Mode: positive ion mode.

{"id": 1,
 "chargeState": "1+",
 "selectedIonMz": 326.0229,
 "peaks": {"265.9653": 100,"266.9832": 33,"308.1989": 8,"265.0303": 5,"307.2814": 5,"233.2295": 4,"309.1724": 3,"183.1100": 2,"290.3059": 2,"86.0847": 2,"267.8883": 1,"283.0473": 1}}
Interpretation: Reads as inorganic or metal-containing ion. Estimated probability 0.80. Elutes at 79.3 min.

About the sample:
Organism: Homo sapiens
Mass spectrometer: LTQ Orbitrap Velos
Sample: material: cultured lung cells, lipid extract; method: lipidomics LC-MS/MS, positive mode, C18 column, LTQ Orbitrap Velos; treatment: pandemic H1N1 influenza virus (Cal04); strain: Calu-3; time: 0 h; extract: MPLEx chloroform/methanol, organic phase (lipids)
Project: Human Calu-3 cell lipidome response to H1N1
Tags: omics, lipidomics, H7N9
